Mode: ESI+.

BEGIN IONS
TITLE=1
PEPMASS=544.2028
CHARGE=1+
67.078 4
70.066 13
79.107 4
83.016 4
84.045 4
84.081 4
86.097 7
105.066 4
110.071 4
120.081 11
125.060 5 C7H9O2+
129.102 7
139.898 5
140.047 4
155.070 5 C8H11O3+
181.049 100 C9H9O4+
182.053 8
183.065 7 C9H11O4+
185.081 22 C9H13O4+
199.060 9 C9H11O5+
334.711 5
391.675 5
END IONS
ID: Tentatively COc1cc(C(=O)OCC2OC(Oc3cc(OC)c(OC)c(OC)c3)C(O)C(O)C2O)cc(OC)c1O or a related isomer (C24H30O13, [M+NH4]+). Confidence 0.52. RT 3.2 min.
Possible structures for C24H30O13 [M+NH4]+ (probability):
COc1cc(C(=O)OCC2OC(Oc3cc(OC)c(OC)c(OC)c3)C(O)C(O)C2O)cc(OC)c1O 38%
none of these 62%

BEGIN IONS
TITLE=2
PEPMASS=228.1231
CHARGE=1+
105.034 25 C7H5O+ benzoyl
106.037 2
149.060 100 C9H9O2+ (*CCOC(=O)c1ccccc1)
150.063 11
211.097 2
END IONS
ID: Likely 2-(2-Hydroxyethoxy)ethyl benzoate, O=C(OCCOCCO)c1ccccc1 (C11H14O4, [M+NH4]+). Likely class: Benzene and substituted derivatives. Confidence 0.82. RT 3.2 min.
Possible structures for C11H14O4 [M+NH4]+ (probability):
2-(2-Hydroxyethoxy)ethyl benzoate, O=C(OCCOCCO)c1ccccc1 82%
none of these 18%

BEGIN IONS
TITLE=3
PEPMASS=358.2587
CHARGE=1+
74.097 100
85.065 16 C5H9O+
93.070 16 C7H9+
95.086 24 C7H11+
99.045 44 C5H7O2+
109.065 27 C7H9O+
111.081 16 C7H11O+
119.086 17 C9H11+
123.081 21 C8H11O+
125.096 27 C8H13O+
127.076 21 C7H11O2+
135.081 21 C9H11O+
137.096 27 C9H13O+
153.091 17 C9H13O2+
155.107 15 C9H15O2+
159.117 19 C12H15+
165.091 21 C10H13O2+
201.128 15
219.138 15
259.170 26 C17H23O2+ (loss of C2H13NO3)
277.180 43 C17H25O3+ (loss of C2H11NO2)
295.190 67 C17H27O4+ (loss of C2H9NO)
END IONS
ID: Ion formula probably C19H36NO5+. Confidence 0.81. RT 3.1 min.

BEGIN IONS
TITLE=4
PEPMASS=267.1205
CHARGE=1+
69.034 6 C4H5O+
85.065 4 C5H9O+
93.070 4 C7H9+
95.086 4 C7H11+
99.045 28 C5H7O2+
105.070 5 C8H9+
107.086 5 C8H11+
109.065 5 C7H9O+
111.081 4 C7H11O+
123.081 5 C8H11O+
125.060 5 C7H9O2+
127.075 5 C7H11O2+
135.080 4 C9H11O+
145.101 5 C11H13+
149.096 6 C10H13O+
153.091 5 C9H13O2+
173.096 5 C12H13O+ (loss of H7NaO4)
189.127 7
191.107 4 C12H15O2+ (loss of H5NaO3)
231.139 5
249.148 6
267.120 100 C12H20NaO5+ precursor
END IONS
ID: Ion formula probably C12H20NaO5+. Confidence 0.56. RT 3.1 min.

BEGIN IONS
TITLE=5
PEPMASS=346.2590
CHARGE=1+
85.065 32 C5H9O+
93.070 35 C7H9+
95.086 34 C7H11+
99.045 99 C5H7O2+
107.086 59 C8H11+
109.065 33 C7H9O+
109.102 35 C8H13+
119.086 42 C9H11+
127.076 84 C7H11O2+
133.101 37 C10H13+
135.117 46 C10H15+
143.107 57 C8H15O2+
147.117 39 C11H15+
153.091 88 C9H13O2+
171.117 38 C13H15+
175.148 69 C13H19+
193.159 83
211.133 64
257.190 45 C18H25O+ (loss of H11NO4)
275.201 100 C18H27O2+ (loss of H9NO3)
293.211 79 C18H29O3+ (loss of 2 H2O + NH3)
311.222 40 C18H31O4+ (loss of H2O + NH3)
END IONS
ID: Ion C18H36NO5+, likely [M+NH4]+ of C18H32O5; structure open. Confidence 0.86. RT 3.2 min.

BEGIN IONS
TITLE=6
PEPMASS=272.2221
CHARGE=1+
74.097 13
83.050 19 C5H7O+
83.086 9 C6H11+
91.888 13
93.071 11 C7H9+
95.086 16 C7H11+
99.045 22 C5H7O2+
99.081 14 C6H11O+
107.086 14 C8H11+
109.102 15 C8H13+
123.081 15 C8H11O+
127.076 100 C7H11O2+
133.101 14 C10H13+
141.091 15 C8H13O2+
151.112 10
153.091 31
169.086 26
173.133 10 C13H17+ (loss of C2H13NO3)
205.081 79
207.081 14
209.154 25 C13H21O2+ (loss of C2H9NO)
256.154 9
END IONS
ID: Ion formula probably C15H30NO3+. Confidence 0.73. RT 3.3 min.

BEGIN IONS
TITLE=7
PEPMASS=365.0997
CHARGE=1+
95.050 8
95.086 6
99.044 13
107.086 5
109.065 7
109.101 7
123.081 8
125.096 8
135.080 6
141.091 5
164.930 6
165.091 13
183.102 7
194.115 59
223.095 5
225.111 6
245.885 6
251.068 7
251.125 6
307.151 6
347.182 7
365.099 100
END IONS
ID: Ion formula probably C19H18NaO6+. RT 3.3 min.

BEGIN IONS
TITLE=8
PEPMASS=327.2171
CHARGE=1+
59.050 100 C3H7O+
71.050 12 C4H7O+
81.071 14 C6H9+
83.050 10 C5H7O+
85.066 9 C5H9O+
93.070 20 C7H9+
95.050 12 C6H7O+
95.086 11 C7H11+
97.065 10 C6H9O+
99.045 19 C5H7O2+
105.071 10 C8H9+
107.086 30 C8H11+
109.065 18 C7H9O+
119.086 10 C9H11+
123.081 14 C8H11O+
125.096 31 C8H13O+
127.076 10 C7H11O2+
133.101 16 C10H13+
143.107 14 C8H15O2+
145.102 9 C11H13+
153.091 9 C9H13O2+
163.112 9 C11H15O+
END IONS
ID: Ion C18H31O5+, likely [M+H]+ of C18H30O5; structure open. Confidence 0.84. RT 3.2 min.

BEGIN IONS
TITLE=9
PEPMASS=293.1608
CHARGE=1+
69.071 3
81.070 5 C6H9+
83.050 5 C5H7O+
93.070 6 C7H9+
95.086 6 C7H11+
99.045 5 C5H7O2+
107.086 6 C8H11+
109.065 3
119.086 3
121.101 4
123.080 3
125.096 3
127.112 4
133.101 4
137.046 100 C5H5N4O+
138.049 6
139.112 11 C9H15O+
147.117 4
149.096 4 C10H13O+
155.107 4 C9H15O2+
275.151 4 C14H19N4O2+ (loss of H2O)
293.160 38 C14H21N4O3+ precursor
END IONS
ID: Ion formula probably C14H21N4O3+. The call may need more than this one scan. Confidence 0.79. RT 3.1 min.

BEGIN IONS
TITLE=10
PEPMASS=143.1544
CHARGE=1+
55.055 7 C4H7+ (loss of C4H12N2)
62.930 5
70.013 7
71.050 6
72.082 26 C4H10N+ (loss of C4H9N)
79.019 24
84.960 38
85.065 4
85.077 8 C4H9N2+ (loss of C4H10)
88.024 11
97.102 7 C7H13+ (loss of CH6N2)
98.097 6 C6H12N+ (loss of C2H7N)
100.113 64 C6H14N+ (loss of C2H5N)
102.971 8
103.956 10
107.086 6
114.115 100
115.119 7
120.024 18
121.966 36
122.020 8
143.154 15 C8H19N2+ precursor
END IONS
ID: Ion C8H19N2+, likely [M+H]+ of C8H18N2; structure open. Confidence 0.73. RT 3.3 min.

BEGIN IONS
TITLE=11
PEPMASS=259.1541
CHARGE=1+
69.071 10 C5H9+
81.071 17 C6H9+
93.070 14 C7H9+
95.086 20 C7H11+
97.102 12 C7H13+
98.985 15
101.060 17 C5H9O2+
109.029 11 C6H5O2+
111.081 18 C7H11O+
121.101 20 C9H13+
123.117 25 C9H15+
139.075 16 C8H11O2+
139.112 40 C9H15O+
179.143 13 C12H19O+ (loss of CH4O4)
185.117 10 C10H17O3+ (loss of C3H6O2)
189.128 11
198.149 23
203.128 18 C10H19O4+ (loss of C3H4O)
207.138 46
225.149 100
243.159 26
259.154 22 C13H23O5+ precursor
END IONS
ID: Ion formula C13H23O5+; adduct and structure open. This ion alone may not settle the call. Confidence 0.95. RT 3.2 min.

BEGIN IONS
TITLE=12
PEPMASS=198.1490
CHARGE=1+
67.055 29 C5H7+
69.071 17 C5H9+
79.055 30 C6H7+
81.071 17 C6H9+
93.070 39 C7H9+
97.065 16 C6H9O+
106.992 14
107.086 31 C8H11+ (loss of C3H9NO2)
121.101 17 C9H13+ (loss of C2H7NO2)
125.003 17
128.951 48
135.117 100 C10H15+ (loss of CH5NO2)
135.945 17
136.120 12
145.101 16 C11H13+ (loss of 2 H2O + NH3)
146.961 17
152.143 15 C10H18N+ (loss of CH2O2)
158.003 15
158.961 18
163.112 17 C11H15O+ (loss of H2O + NH3)
181.122 25 C11H17O2+ (loss of NH3)
198.149 22 C11H20NO2+ precursor
END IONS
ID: Ion formula probably C11H20NO2+. Confidence 0.88. RT 3.2 min.

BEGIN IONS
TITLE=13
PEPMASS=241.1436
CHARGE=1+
57.071 29 C4H9+
67.055 22 C5H7+
81.071 48 C6H9+
83.050 97 C5H7O+
93.071 33 C7H9+
95.086 32 C7H11+
97.065 20 C6H9O+
99.045 38 C5H7O2+
99.081 22 C6H11O+
109.065 19 C7H9O+
111.081 28 C7H11O+
121.101 49 C9H13+
123.081 45 C8H11O+
123.117 100 C9H15+
125.096 39 C8H13O+
139.112 45 C9H15O+
163.076 21 C10H11O2+ (loss of C3H10O2)
165.127 23 C11H17O+ (loss of C2H4O3)
168.138 26
196.133 95
223.170 26
241.143 85 C13H21O4+ precursor
END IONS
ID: Ion formula probably C13H21O4+. Confidence 0.87. RT 3.2 min.
Possible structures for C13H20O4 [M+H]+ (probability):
bis(prop-2-enyl) heptanedioate, C=CCOC(=O)CCCCCC(=O)OCC=C 4%
C#CCOC(=O)CCCCCCCCC(=O)O (in silico) 3%
9-acetyloxynona-2,7-dienyl acetate, CC(=O)OCC=CCCCC=CCOC(C)=O 3%
none of these 90%

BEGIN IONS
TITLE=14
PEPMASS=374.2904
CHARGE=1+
99.045 85 C5H7O2+
105.070 37 C8H9+
107.086 58 C8H11+
109.065 37 C7H9O+
119.086 41 C9H11+
125.096 61 C8H13O+
127.076 85 C7H11O2+
133.101 47 C10H13+
135.081 34 C9H11O+
135.117 41 C10H15+
143.107 44 C8H15O2+
147.117 41 C11H15+
153.091 81 C9H13O2+
175.148 65 C13H19+
193.159 84 C13H21O+
211.133 49
217.159 39
257.190 56 C18H25O+
275.201 94 C18H27O2+ (loss of C2H13NO3)
276.204 38
293.211 100 C18H29O3+ (loss of C2H11NO2)
311.222 51 C18H31O4+ (loss of C2H9NO)
END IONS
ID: Ion formula probably C20H40NO5+. This scan alone may not settle the call. Confidence 0.82. RT 3.2 min.

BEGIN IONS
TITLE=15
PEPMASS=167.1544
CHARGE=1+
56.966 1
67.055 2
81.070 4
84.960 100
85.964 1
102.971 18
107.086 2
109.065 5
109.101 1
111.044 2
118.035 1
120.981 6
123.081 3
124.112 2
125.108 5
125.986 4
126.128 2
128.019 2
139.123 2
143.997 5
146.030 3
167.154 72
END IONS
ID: Ion formula probably C10H19N2+. The call may need more than this one scan. Much of the strong signal is not assigned to this ion. RT 3.1 min.

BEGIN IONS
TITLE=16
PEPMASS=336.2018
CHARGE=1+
67.055 7 C5H7+
95.050 8 C6H7O+
109.102 9 C8H13+
111.045 17 C6H7O2+
120.081 7
121.102 8 C9H13+
125.097 6 C8H13O+
135.117 9 C10H15+
137.046 12
145.101 9 C11H13+
153.128 9 C10H17O+
163.112 27 C11H15O+
164.116 6
181.122 35 C11H17O2+
189.112 10 C9H17O4+
191.107 46 C12H15O2+
209.118 14 C12H17O3+
227.128 53 C12H19O4+
283.154 100 C15H23O5+ (loss of 2 H2O + NH3)
284.158 20
293.161 16 C13H25O7+ (loss of C2H5N)
301.165 59 C15H25O6+ (loss of H2O + NH3)
END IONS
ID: A weak lead: MG 12:2;O3, C15H26O7, [M+NH4]+. Confidence 0.50. RT 3.1 min.

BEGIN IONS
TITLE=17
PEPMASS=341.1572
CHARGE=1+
59.050 3 C3H7O+
74.097 3
95.050 3 C6H7O+
95.086 5 C7H11+
99.045 3 C5H7O2+
107.086 3 C8H11+
111.081 5 C7H11O+
123.081 3 C8H11O+
125.096 3 C8H13O+
127.076 2 C7H11O2+
133.101 2 C10H13+
137.096 2 C9H13O+
140.047 2 C7H8O3+•
141.091 2 C8H13O2+
149.096 3 C10H13O+
153.091 3 C9H13O2+
181.050 21 C9H9O4+
267.156 4 C13H24NaO4+ (loss of C2H2O3)
289.180 2
307.154 2
323.185 2
341.157 100 C15H26NaO7+ precursor
END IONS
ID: Ion formula probably C15H26NaO7+. This ion alone may not settle the call. Confidence 0.63. RT 3.1 min.

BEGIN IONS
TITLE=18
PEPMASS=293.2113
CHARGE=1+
69.071 17 C5H9+
81.071 27 C6H9+
93.070 21 C7H9+
95.086 25 C7H11+
99.045 38 C5H7O2+
107.086 28 C8H11+
109.065 13 C7H9O+
109.102 28 C8H13+
119.086 16 C9H11+
121.101 45 C9H13+
123.081 48 C8H11O+
133.101 13 C10H13+
135.081 14 C9H11O+
139.112 57 C9H15O+
147.117 16 C11H15+
149.096 15 C10H13O+
153.091 12 C9H13O2+
185.117 17 C10H17O3+
203.128 55
241.143 100
259.154 91
275.201 13 C18H27O2+ (loss of H2O)
END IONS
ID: Ion formula C18H29O3+; adduct and structure open. Confidence 1.00. RT 3.2 min.

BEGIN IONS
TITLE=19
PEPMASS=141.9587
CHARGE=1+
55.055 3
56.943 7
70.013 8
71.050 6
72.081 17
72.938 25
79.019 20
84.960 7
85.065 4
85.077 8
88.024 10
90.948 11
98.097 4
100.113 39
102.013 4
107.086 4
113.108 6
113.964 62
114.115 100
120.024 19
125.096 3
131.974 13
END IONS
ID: Likely iron adduct ion: FeC3H4NO2+. This scan alone may not settle the call. Confidence 0.95. RT 3.1 min.

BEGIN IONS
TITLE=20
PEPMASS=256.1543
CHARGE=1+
74.097 25
83.050 9 C5H7O+
91.887 7
95.086 97 C7H11+
101.060 35 C5H9O2+
105.034 24 C7H5O+
119.086 11 C9H11+
121.101 61 C9H13+
123.081 10 C8H11O+
129.055 23 C6H9O3+
133.102 7 C10H13+
139.112 26 C9H15O+
149.060 100
150.063 13
163.112 30 C11H15O+ (loss of C2H7NO3)
165.091 8 C10H13O2+ (loss of C3H9NO2)
181.122 62 C11H17O2+ (loss of C2H5NO2)
183.102 17 C10H15O3+ (loss of C3H7NO)
205.086 8
205.123 8
223.133 34
241.143 59
END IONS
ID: Ion formula probably C13H22NO4+. Confidence 0.84. RT 3.2 min.

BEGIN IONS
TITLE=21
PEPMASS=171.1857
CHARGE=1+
55.055 4 C4H7+
67.055 36 C5H7+
72.081 14 C4H10N+ (loss of C6H13N)
83.086 6 C6H11+ (loss of C4H12N2)
86.097 8 C5H12N+ (loss of C5H11N)
89.072 5
95.086 4
100.113 100 C6H14N+ (loss of C4H9N)
101.116 6
109.102 66
111.081 5
113.108 27 C6H13N2+ (loss of C4H10)
119.086 6
128.144 8 C8H18N+ (loss of C2H5N)
130.967 18
137.096 4
142.147 98
143.150 10
148.977 20
149.940 4
155.107 13
171.186 20 C10H23N2+ precursor
END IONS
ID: Ion C10H23N2+, likely [M+H]+ of C10H22N2; structure open. Confidence 0.85. RT 3.3 min.

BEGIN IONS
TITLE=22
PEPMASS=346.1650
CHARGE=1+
59.050 67 C3H7O+
71.050 21 C4H7O+
85.065 12 C5H9O+
93.070 14 C7H9+
95.050 13 C6H7O+
99.045 23 C5H7O2+
105.070 16 C8H9+
107.086 41 C8H11+
123.081 15 C8H11O+
125.096 47 C8H13O+
127.112 12 C8H15O+
143.107 31 C8H15O2+
153.091 19 C9H13O2+
155.107 14 C9H15O2+
251.107 77 C17H15O2+ (loss of C2H9NO3)
252.110 12
257.190 12
275.200 19
293.117 17 C19H17O3+ (loss of 2 H2O + NH3)
293.211 15
311.128 100 C19H19O4+ (loss of H2O + NH3)
312.131 19
END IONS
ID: Ion formula probably C19H24NO5+. Confidence 0.83. RT 3.2 min.

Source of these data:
Source: Homo sapiens
Mass spectrometer: Q Exactive
Study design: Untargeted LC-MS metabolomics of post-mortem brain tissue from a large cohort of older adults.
Material: brain tissue
Study: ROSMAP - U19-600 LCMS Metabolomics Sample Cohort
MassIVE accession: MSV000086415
